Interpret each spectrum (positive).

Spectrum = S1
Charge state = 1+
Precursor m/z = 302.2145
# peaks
[55.055,78] "C4H7+"
[67.055,162] "C5H7+"
[69.070,188] "C5H9+"
[71.050,56] "C4H7O+"
[81.070,376] "C6H9+"
[83.086,164] "C6H11+"
[84.960,155]
[91.054,74] "C7H7+"
[93.070,119] "C7H9+"
[95.086,441] "C7H11+"
[97.101,118] "C7H13+"
[105.070,90] "C8H9+ loss of C8H23NO2S"
[107.086,139] "C8H11+ loss of C8H21NO2S"
[109.101,383] "C8H13+ loss of C8H19NO2S"
[119.085,145] "C9H11+ loss of C7H21NO2S"
[121.101,64] "C9H13+ loss of C7H19NO2S"
[123.117,148] "C9H15+ loss of C7H17NO2S"
[133.101,200] "C10H13+ loss of C6H19NO2S"
[137.096,69] "C9H13O+ loss of C7H19NOS"
[147.116,110] "C11H15+ loss of C5H17NO2S"
[161.133,79] "C12H17+ loss of C4H15NO2S"
[163.148,104] "C12H19+ loss of C4H13NO2S"
[165.164,999] "C12H21+ loss of C4H11NO2S"
[166.167,77]
[189.164,620] "C14H21+ loss of C2H11NO2S"
[207.174,338] "C14H23O+ loss of C2H9NOS"
[256.883,55]
[285.188,129] "C16H29O2S+ loss of NH3"
Annotation: Ion formula probably C16H32NO2S+. (p = 0.81). tR 5.2 min.

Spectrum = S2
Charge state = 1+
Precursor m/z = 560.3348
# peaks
[60.081,66] "C3H10N+"
[86.097,211] "C5H12N+"
[104.107,925] "C5H14NO+"
[105.110,24]
[125.000,93] "C2H6O4P+"
[184.073,999] "C5H15NO4P+"
[185.077,25]
[524.314,29]
[542.324,104] "C28H49NO7P+ loss of H2O"
Annotation: Ion C28H51NO8P+, likely [M+H]+ of C28H50NO8P; structure open. (p = 0.98). tR 5.2 min.

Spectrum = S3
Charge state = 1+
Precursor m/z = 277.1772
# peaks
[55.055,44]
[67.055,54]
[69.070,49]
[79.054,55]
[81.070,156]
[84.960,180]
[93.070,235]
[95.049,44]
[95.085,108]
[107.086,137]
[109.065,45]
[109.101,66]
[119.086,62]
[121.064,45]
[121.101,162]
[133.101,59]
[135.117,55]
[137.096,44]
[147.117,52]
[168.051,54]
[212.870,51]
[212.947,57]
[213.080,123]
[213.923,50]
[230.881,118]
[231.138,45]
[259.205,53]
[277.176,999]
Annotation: Low-mass fragments fit 137.096 C9H13O+, 135.117 C10H15+, 121.101 C9H13+, 109.101 C8H13+, 109.065 C7H9O+, 107.086 C8H11+, 95.085 C7H11+, 95.049 C6H7O+, 93.070 C7H9+, 81.070 C6H9+, 79.054 C6H7+, 69.070 C5H9+, 67.055 C5H7+, 55.055 C4H7+. tR 5.2 min.

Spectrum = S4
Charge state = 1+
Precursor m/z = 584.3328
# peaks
[53.976,27]
[86.092,34]
[86.096,240] "C5H12N+"
[87.044,33]
[89.060,130]
[89.077,28]
[104.107,796] "C5H14NO+"
[105.028,32]
[125.000,47] "C2H6O4P+"
[133.087,35]
[153.192,33]
[184.073,999] "C5H15NO4P+"
[250.822,37]
[259.156,34]
Annotation: A weak lead: LPC 22:6;O, C30H50NO8P, [M+H]+. (p = 0.54). tR 5.2 min.

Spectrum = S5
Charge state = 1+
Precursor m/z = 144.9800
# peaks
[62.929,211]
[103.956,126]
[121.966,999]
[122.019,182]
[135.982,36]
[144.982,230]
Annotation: Reads as inorganic or metal-containing ion. (p = 0.80). tR 5.3 min.

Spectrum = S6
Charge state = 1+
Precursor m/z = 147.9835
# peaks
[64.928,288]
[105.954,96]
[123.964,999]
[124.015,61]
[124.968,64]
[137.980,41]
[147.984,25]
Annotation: Reads as inorganic or metal-containing ion. (p = 0.80). tR 5.3 min.

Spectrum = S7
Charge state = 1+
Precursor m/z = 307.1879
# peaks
[57.070,31] "C4H9+"
[81.070,45] "C6H9+"
[99.081,36] "C6H11O+"
[145.101,30] "C11H13+ loss of C5H15NaO4"
[266.177,25]
[274.217,30]
[307.188,999] "precursor"
Annotation: Ion formula probably C16H28NaO4+. This scan alone may not settle the call. (p = 0.70). tR 5.3 min.
Chance of each structure for C16H28O4 [M+Na]+: 4-dodec-1-enoxy-4-oxobutanoic acid, CCCCCCCCCCC=COC(=O)CCC(=O)O, p=0.10 | 1,4-dioxacyclooctadecane-5,18-dione, O=C1CCCCCCCCCCCCC(=O)OCCO1, p=0.03 | other, p=0.87

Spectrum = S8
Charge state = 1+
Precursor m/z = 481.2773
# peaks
[70.947,53]
[89.060,105] "C4H9O2+"
[101.060,125] "C5H9O2+"
[159.912,53]
[438.287,53]
[481.276,999] "precursor"
Annotation: Ion C24H42NaO8+, likely [M+Na]+ of C24H42O8; structure open. This ion alone may not settle the call. (p = 0.82). tR 5.3 min.

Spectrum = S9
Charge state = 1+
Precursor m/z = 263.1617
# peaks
[57.070,26] "C4H9+"
[67.055,73] "C5H7+ loss of C9H17NaO3"
[69.070,22] "C5H9+ loss of C9H15NaO3"
[79.054,20] "C6H7+ loss of C8H17NaO3"
[81.070,112] "C6H9+ loss of C8H15NaO3"
[91.054,13] "C7H7+ loss of C7H17NaO3"
[93.070,78] "C7H9+ loss of C7H15NaO3"
[95.086,138] "C7H11+ loss of C7H13NaO3"
[105.070,11] "C8H9+ loss of C6H15NaO3"
[107.086,63] "C8H11+ loss of C6H13NaO3"
[109.101,71] "C8H13+ loss of C6H11NaO3"
[119.085,17] "C9H11+ loss of C5H13NaO3"
[121.101,64] "C9H13+ loss of C5H11NaO3"
[123.117,19] "C9H15+ loss of C5H9NaO3"
[125.097,15]
[133.101,27] "C10H13+ loss of C4H11NaO3"
[135.117,12] "C10H15+ loss of C4H9NaO3"
[137.133,16] "C10H17+ loss of C4H7NaO3"
[144.157,12]
[147.117,16] "C11H15+ loss of C3H9NaO3"
[149.133,22] "C11H17+ loss of C3H7NaO3"
[163.149,15] "C12H19+ loss of C2H5NaO3"
[175.148,12] "C13H19+ loss of CH5NaO3"
[199.064,19]
[221.059,10]
[222.079,13]
[245.226,69]
[263.162,999] "precursor"
Annotation: Ion formula probably C14H24NaO3+. (p = 0.72). tR 5.3 min.

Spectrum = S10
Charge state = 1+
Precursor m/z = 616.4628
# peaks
[57.034,107] "C3H5O+"
[59.050,999] "C3H7O+"
[89.060,48] "C4H9O2+ from *COC(C)CO"
[115.076,30]
[117.091,406] "C6H13O2+"
[175.133,129] "C9H19O3+"
[233.175,25]
[329.730,21]
[371.972,21]
[515.890,24]
Annotation: [M+NH4]+ of C30H62O11, probably PPG (10), CC(O)COC(C)COC(C)COC(C)COC(C)COC(C)COC(C)COC(C)COC(C)COC(C)CO. (p = 0.81). tR 5.3 min.
Chance of each structure for C30H62O11 [M+NH4]+: PPG (10), CC(O)COC(C)COC(C)COC(C)COC(C)COC(C)COC(C)COC(C)COC(C)COC(C)CO, p=0.81 | CC(O)COC(C)COC(C)COC(C)COC(C)COCC(C)OCC(C)OCC(C)OCC(C)OCC(C)O, p=0.06 | other, p=0.13

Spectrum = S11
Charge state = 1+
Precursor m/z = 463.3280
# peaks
[56.941,126]
[67.055,255] "C5H7+"
[69.034,609] "C4H5O+"
[69.070,247] "C5H9+"
[71.049,122] "C4H7O+"
[71.086,186] "C5H11+"
[81.029,152]
[81.034,255] "C5H5O+"
[81.070,261] "C6H9+"
[83.049,250] "C5H7O+"
[83.086,272] "C6H11+"
[95.085,149] "C7H11+"
[97.101,156] "C7H13+"
[109.101,222] "C8H13+"
[111.044,206] "C6H7O2+"
[123.117,203] "C9H15+"
[129.055,999] "C6H9O3+"
[135.117,191] "C10H15+"
[161.133,173] "C12H17+"
[179.143,135] "C12H19O+"
[198.912,123]
[245.226,248] "C18H29+"
[289.216,271]
[351.818,153]
[373.106,160]
Annotation: Ion C24H47O8+, likely [M+H]+ of C24H46O8; structure open. (p = 0.72). tR 5.3 min.
Chance of each structure for C24H46O8 [M+H]+: CCCCCCCCC1OC1CCCCCCCC(=O)OCC(O)C(O)C(O)C(O)CO, p=0.09 | CCCCCCCCC(O)C(O)CCCCCCCC(=O)OCC(O)C1OCC(O)C1O (in silico), p=0.07 | other, p=0.84

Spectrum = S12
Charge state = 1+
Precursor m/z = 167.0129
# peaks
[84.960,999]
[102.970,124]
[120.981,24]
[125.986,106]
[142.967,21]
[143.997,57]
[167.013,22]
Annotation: Reads as inorganic or metal-containing ion. (p = 0.80). tR 5.3 min.

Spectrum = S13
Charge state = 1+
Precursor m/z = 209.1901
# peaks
[55.055,68] "C4H7+ loss of C10H18O"
[57.070,163] "C4H9+ loss of C10H16O"
[69.070,142] "C5H9+ loss of C9H16O"
[81.070,69] "C6H9+ loss of C8H16O"
[83.086,233] "C6H11+ loss of C8H14O"
[84.960,861]
[85.101,216] "C6H13+ loss of C8H12O"
[85.963,141]
[93.070,77] "C7H9+ loss of C7H16O"
[95.086,256] "C7H11+ loss of C7H14O"
[97.065,64] "C6H9O+ loss of C8H16"
[97.101,68] "C7H13+ loss of C7H12O"
[102.970,101]
[107.086,186] "C8H11+ loss of C6H14O"
[109.101,170] "C8H13+ loss of C6H12O"
[111.080,98] "C7H11O+ loss of C7H14"
[121.101,135] "C9H13+ loss of C5H12O"
[125.096,245] "C8H13O+ loss of C6H12"
[125.986,189]
[126.990,70]
[135.117,284] "C10H15+ loss of C4H10O"
[143.997,124]
[145.001,75]
[153.128,260] "C10H17O+ loss of C4H8"
[167.012,64]
[167.143,96] "C11H19O+ loss of C3H6"
[191.179,163] "C14H23+ loss of H2O"
[209.190,999] "precursor"
Annotation: Composition C14H25O+; not identified further. (p = 0.97). tR 5.3 min.
Chance of each structure for C14H26O2 [M+H-H2O]+: 2,4,7,9-Tetramethyl-5-decyne-4,7-diol, CC(C)CC(C)(O)C#CC(C)(O)CC(C)C, p=0.30 | other, p=0.70

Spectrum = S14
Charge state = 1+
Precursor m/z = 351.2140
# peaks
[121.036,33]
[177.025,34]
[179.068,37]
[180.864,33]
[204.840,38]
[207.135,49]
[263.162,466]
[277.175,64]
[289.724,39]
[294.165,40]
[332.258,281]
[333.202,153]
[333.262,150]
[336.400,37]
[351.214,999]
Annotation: Ion formula probably C18H32NaO5+. This scan alone may not settle the call. tR 5.4 min.

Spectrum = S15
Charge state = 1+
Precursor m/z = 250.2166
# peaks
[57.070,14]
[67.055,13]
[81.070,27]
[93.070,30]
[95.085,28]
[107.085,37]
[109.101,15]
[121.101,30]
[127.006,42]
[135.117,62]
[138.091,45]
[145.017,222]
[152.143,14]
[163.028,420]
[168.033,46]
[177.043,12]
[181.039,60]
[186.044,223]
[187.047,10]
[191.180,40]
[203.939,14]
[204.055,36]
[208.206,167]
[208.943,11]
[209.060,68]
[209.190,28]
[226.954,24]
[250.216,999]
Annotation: Composition C16H28NO+; not identified further. This ion alone may not settle the call. tR 5.4 min.

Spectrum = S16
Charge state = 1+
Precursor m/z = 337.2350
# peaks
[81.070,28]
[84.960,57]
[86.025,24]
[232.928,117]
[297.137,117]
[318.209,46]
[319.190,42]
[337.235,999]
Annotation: Ion formula probably C18H34NaO4+. This scan alone may not settle the call. tR 5.4 min.

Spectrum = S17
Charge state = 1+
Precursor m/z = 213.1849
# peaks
[55.055,133] "C4H7+ loss of C9H18O2"
[57.034,70] "C3H5O+ loss of C10H20O"
[67.055,200] "C5H7+ loss of C8H18O2"
[69.070,170] "C5H9+ loss of C8H16O2"
[71.049,174] "C4H7O+ loss of C9H18O"
[79.054,85] "C6H7+ loss of C7H18O2"
[81.070,656] "C6H9+ loss of C7H16O2"
[83.086,203] "C6H11+ loss of C7H14O2"
[90.903,129]
[93.070,217] "C7H9+ loss of C6H16O2"
[95.086,999] "C7H11+ loss of C6H14O2"
[97.101,128] "C7H13+ loss of C6H12O2"
[99.081,81] "C6H11O+ loss of C7H14O"
[107.086,263] "C8H11+ loss of C5H14O2"
[109.101,229] "C8H13+ loss of C5H12O2"
[113.096,67] "C7H13O+ loss of C6H12O"
[121.101,290]
[121.958,105]
[130.958,260]
[131.930,634]
[135.117,275] "C10H15+ loss of C3H10O2"
[137.133,96] "C10H17+ loss of C3H8O2"
[148.969,300]
[149.941,777]
[171.985,128]
[172.957,348]
[177.164,194] "C13H21+ loss of 2 H2O"
[213.185,989] "precursor"
Annotation: Ion C13H25O2+, likely [M+H]+ of C13H24O2; structure open. (p = 0.85). tR 5.4 min.

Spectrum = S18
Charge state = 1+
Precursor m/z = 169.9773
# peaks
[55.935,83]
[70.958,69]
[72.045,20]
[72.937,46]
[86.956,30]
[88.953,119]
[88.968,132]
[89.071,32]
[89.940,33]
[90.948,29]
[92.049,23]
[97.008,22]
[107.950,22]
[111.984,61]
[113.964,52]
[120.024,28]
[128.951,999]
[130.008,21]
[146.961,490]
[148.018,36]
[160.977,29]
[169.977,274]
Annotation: Reads as inorganic or metal-containing ion. (p = 0.80). tR 5.4 min.

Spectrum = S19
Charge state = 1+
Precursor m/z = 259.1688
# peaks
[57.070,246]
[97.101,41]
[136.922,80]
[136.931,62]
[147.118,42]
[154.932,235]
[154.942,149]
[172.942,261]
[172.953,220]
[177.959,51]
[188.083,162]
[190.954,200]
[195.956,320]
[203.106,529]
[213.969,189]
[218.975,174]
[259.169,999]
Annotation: Ion formula probably C17H23O2+. This ion alone may not settle the call. tR 5.4 min.

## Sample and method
Species: Mus musculus
MS platform: Q Exactive
Treatment: sleep deprivation
Material: serum
Extract: methanol-water (4:1)
Strain: C57BL/6N
Method: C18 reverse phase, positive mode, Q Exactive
Title: ONR Primary - plasma
Tags: sleep, GNPS, plasma, metabolomics
MassIVE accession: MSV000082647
